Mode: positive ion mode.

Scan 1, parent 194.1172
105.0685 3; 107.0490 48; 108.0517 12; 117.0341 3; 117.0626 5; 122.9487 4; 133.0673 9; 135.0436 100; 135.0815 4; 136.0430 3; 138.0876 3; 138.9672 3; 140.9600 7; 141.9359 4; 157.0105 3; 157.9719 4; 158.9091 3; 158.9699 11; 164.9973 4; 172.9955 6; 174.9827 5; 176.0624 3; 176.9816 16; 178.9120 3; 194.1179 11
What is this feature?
The ion is C11H16NO2+. A better scan would help confirm this. Estimated probability 0.96. Elutes at 15 s.
Assigned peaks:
  194.1179 = precursor
  135.0436 = C8H7O2+
  107.0490 = C7H7O+

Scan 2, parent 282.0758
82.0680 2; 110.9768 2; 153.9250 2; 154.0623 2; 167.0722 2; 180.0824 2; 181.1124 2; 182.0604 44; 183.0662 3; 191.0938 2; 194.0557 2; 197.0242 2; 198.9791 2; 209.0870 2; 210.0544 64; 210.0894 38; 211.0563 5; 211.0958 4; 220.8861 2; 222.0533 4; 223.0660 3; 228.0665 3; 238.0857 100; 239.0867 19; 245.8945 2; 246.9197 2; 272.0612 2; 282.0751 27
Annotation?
Best ion formula, uncertain: C16H12NO4+. A better scan would help confirm this. Estimated probability 0.79. Elutes at 16 s.
Assigned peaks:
  282.0751 = precursor
  238.0857 = C15H12NO2+
  210.0544 = C13H8NO2+
  182.0604 = C12H8NO+

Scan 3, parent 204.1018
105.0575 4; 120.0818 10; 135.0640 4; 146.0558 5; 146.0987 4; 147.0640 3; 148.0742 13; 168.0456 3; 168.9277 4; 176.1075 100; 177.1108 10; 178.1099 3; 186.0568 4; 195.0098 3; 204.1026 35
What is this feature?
Best ion formula, uncertain: C12H14NO2+. This ion alone may not settle the call. Estimated probability 0.89. Elutes at 51 s.
Assigned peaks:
  204.1026 = precursor
  176.1075 = C11H14NO+

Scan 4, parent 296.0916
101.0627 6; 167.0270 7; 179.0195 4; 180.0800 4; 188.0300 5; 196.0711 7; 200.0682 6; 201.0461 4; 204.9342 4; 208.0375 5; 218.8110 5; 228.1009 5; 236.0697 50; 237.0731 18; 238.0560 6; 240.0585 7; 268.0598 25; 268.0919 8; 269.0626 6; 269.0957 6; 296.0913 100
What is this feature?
Best ion formula, uncertain: C17H14NO4+. A better scan would help confirm this. Elutes at 108 s.

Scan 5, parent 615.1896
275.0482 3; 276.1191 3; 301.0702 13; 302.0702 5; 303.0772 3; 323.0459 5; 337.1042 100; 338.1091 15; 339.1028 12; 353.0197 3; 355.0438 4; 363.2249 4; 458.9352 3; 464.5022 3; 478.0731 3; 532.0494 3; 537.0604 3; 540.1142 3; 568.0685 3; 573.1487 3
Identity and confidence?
No formula scored well. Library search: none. Elutes at 148 s.

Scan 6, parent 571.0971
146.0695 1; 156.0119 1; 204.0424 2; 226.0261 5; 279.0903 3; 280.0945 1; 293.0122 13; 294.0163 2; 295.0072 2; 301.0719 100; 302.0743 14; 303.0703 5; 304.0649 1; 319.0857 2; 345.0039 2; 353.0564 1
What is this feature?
Ranked ion formulas (unconfirmed): C29H19N2O11+ 0.13. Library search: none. Elutes at 150 s.

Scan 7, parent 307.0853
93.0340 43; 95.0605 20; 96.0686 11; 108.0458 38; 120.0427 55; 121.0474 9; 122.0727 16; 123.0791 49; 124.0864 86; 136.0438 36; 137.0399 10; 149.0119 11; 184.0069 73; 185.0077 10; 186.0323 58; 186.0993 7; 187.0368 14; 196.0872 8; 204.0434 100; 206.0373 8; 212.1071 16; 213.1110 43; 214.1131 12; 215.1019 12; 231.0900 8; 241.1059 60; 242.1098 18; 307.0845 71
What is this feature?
[M+H]+ of C13H14N4O3S; best candidate, uncertain: Cc1cc(C)nc(NS(=O)(=O)c2ccc(NC=O)cc2)n1. Estimated probability 0.69. Elutes at 157 s.
Assigned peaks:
  307.0845 = precursor
  206.0373 = C9H8N3OS+
  204.0434 = C6H10N3O3S+
  196.0872 = C12H10N3+
  186.0323 = C6H8N3O2S+
  184.0069 = C7H6NO3S+
  124.0864 = C6H10N3+
  123.0791 = C6H9N3+•
  122.0727 = C8H10O+•
  120.0427 = C5H4N4+•
  95.0605 = C5H7N2+
  93.0340 = C6H5O+
Chance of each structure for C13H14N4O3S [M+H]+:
  Cc1cc(C)nc(NS(=O)(=O)c2ccc(NC=O)cc2)n1 (69%)
  something else (31%)

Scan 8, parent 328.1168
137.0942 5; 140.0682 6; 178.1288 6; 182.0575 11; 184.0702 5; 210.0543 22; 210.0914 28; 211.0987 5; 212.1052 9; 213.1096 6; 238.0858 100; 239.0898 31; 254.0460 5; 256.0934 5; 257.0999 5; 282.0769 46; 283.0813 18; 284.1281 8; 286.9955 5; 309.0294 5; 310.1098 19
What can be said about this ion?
Likely formula C18H17NO5 ([M+H]+, ion C18H18NO5+). Estimated probability 0.84. Elutes at 160 s.
Assigned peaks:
  284.1281 = C17H18NO3+
  282.0769 = C16H12NO4+
  238.0858 = C15H12NO2+
  210.0914 = C14H12NO+
  210.0543 = C13H8NO2+
  182.0575 = C9H10O4+•

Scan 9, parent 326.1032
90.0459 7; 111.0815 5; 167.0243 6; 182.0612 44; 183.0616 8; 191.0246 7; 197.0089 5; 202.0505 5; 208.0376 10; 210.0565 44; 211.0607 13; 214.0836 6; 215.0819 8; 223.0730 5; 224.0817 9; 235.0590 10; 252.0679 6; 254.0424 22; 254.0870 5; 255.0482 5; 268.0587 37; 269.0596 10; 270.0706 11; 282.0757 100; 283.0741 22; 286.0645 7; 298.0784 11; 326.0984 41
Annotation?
The ion is C18H16NO5+. A better scan would help confirm this. Elutes at 171 s.

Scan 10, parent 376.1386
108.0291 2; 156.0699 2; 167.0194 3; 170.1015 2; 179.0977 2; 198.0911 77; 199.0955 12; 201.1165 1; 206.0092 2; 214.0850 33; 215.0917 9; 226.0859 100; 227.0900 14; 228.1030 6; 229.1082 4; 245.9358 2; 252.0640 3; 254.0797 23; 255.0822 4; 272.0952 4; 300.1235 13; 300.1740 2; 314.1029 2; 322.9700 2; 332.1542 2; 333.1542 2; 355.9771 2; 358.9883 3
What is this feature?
Likely formula C19H21NO7 ([M+H]+, ion C19H22NO7+). Estimated probability 0.88. Elutes at 178 s.
Assigned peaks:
  300.1235 = C17H18NO4+
  254.0797 = C15H12NO3+
  226.0859 = C14H12NO2+
  215.0917 = C10H15O5+
  214.0850 = C13H12NO2+
  198.0911 = C13H12NO+

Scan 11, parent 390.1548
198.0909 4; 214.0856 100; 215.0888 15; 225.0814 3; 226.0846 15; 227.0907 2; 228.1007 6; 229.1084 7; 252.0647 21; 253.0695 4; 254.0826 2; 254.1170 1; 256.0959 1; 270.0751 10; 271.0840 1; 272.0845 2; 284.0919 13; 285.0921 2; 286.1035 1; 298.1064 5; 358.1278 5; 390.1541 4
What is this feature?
Likely formula C20H23NO7 ([M+H]+, ion C20H24NO7+). Estimated probability 0.75. Elutes at 182 s.
Assigned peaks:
  390.1541 = precursor
  358.1278 = C19H20NO6+
  298.1064 = C17H16NO4+
  284.0919 = C16H14NO4+
  270.0751 = C15H12NO4+
  228.1007 = C14H14NO2+
  214.0856 = C13H12NO2+
  198.0909 = C13H12NO+

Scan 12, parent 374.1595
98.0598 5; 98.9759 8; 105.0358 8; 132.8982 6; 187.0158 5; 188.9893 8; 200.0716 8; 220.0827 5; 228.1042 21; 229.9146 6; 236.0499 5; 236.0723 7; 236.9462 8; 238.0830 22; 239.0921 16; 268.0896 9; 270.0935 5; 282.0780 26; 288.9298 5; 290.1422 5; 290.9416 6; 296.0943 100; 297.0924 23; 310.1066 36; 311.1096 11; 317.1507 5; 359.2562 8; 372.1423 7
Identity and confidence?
Best ion formula, uncertain: C20H24NO6+. Elutes at 197 s.

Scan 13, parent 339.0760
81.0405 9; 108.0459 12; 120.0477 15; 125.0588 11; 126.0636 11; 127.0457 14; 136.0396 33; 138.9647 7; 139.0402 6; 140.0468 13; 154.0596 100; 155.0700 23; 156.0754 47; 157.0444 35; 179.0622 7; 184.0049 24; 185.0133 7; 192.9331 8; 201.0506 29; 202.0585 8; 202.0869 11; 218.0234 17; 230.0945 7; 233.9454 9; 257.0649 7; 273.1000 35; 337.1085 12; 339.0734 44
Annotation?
Likely formula C13H14N4O5S ([M+H]+, ion C13H15N4O5S+). Elutes at 226 s.

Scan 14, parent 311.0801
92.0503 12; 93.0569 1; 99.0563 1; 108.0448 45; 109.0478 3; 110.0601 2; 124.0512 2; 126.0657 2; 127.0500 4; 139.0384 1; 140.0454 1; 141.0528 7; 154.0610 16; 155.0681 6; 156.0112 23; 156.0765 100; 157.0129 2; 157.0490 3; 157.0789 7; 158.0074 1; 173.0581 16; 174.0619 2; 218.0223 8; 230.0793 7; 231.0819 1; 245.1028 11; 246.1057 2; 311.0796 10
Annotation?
[M+H]+ of C12H14N4O4S, probably Sulfadimethoxine, COc1cc(NS(=O)(=O)c2ccc(N)cc2)nc(OC)n1. Class: Benzene and substituted derivatives. Estimated probability 0.78. Elutes at 229 s.
Assigned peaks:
  311.0796 = precursor
  245.1028 = C12H13N4O2+
  218.0223 = C6H8N3O4S+ (*S(=O)(=O)Nc1cc(OC)nc(OC)n1)
  173.0581 = C9H7N3O+•
  156.0765 = C6H10N3O2+ (*Nc1cc(OC)nc(OC)n1)
  156.0112 = C6H6NO2S+ (*S(=O)(=O)c1ccc(N)cc1)
  154.0610 = C6H8N3O2+ (*Nc1cc(OC)nc(OC)n1)
  127.0500 = C5H7N2O2+
  108.0448 = C6H6NO+
  92.0503 = C6H6N+ (*c1ccc(N)cc1)
Chance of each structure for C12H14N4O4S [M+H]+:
  Sulfadimethoxine, COc1cc(NS(=O)(=O)c2ccc(N)cc2)nc(OC)n1 (78%)
  sulphamoprine, COc1cc(OC)nc(NS(=O)(=O)c2ccc(N)cc2)n1 (9%)
  Sulfadoxine, COc1ncnc(NS(=O)(=O)c2ccc(N)cc2)c1OC (5%)
  something else (8%)

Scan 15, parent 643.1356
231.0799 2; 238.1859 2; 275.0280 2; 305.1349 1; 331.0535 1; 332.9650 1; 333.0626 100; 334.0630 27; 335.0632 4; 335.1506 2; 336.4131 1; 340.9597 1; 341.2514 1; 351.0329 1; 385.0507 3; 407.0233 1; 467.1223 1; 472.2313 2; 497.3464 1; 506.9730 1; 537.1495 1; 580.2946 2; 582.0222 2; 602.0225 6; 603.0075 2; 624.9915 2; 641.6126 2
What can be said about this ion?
Best ion formula, uncertain: C24H28N8NaO8S2+. Estimated probability 0.79. Elutes at 231 s.

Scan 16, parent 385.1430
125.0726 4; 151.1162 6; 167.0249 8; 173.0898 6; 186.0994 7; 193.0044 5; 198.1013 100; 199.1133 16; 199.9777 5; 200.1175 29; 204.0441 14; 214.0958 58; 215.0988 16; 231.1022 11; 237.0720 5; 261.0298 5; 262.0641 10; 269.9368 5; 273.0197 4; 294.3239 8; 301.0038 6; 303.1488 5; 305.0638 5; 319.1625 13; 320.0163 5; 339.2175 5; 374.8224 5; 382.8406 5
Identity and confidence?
Likely formula C18H20N6O2S ([M+H]+, ion C18H21N6O2S+). Elutes at 266 s.

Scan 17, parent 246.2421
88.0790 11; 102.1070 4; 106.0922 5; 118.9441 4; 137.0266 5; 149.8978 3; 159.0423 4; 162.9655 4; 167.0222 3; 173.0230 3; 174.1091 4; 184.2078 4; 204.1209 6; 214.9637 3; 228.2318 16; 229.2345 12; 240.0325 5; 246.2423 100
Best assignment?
Likely formula C14H31NO2 ([M+H]+, ion C14H32NO2+). Elutes at 270 s.

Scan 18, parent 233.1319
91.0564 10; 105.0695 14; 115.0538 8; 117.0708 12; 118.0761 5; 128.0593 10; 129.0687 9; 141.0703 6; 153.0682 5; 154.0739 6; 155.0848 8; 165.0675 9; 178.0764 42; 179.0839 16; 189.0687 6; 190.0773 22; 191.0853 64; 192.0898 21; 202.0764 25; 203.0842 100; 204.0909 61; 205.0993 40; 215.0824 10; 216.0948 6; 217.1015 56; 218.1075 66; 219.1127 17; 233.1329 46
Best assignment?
Best ion formula, uncertain: C18H17+. This spectrum alone may not be enough to confirm it. Elutes at 272 s.

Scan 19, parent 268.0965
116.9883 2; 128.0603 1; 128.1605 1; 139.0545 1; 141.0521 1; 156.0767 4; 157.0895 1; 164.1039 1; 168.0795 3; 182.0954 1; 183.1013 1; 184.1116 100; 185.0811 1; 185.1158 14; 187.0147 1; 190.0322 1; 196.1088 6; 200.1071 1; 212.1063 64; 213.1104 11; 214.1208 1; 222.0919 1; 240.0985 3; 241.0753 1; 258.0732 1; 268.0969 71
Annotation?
The ion is C16H14NO3+. A better scan would help confirm this. Estimated probability 0.95. Elutes at 308 s.
Assigned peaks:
  268.0969 = precursor
  212.1063 = C14H14NO+
  184.1116 = C13H14N+
Chance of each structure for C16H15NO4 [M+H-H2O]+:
  Coumarin 343, O=C(O)c1cc2cc3c4c(c2oc1=O)CCCN4CCC3 (30%)
  something else (70%)

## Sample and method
Mass spectrometer: impact
Run type: standard
Material: standard mix (sulfamethazine, sulfadimethoxine)
Method: C18 RP-UHPLC, Bruker Maxis Impact, positive ESI
Title: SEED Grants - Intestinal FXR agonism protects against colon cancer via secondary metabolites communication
Keywords: SEED Grants, Mouse, GNPS, Metabolomics
MassIVE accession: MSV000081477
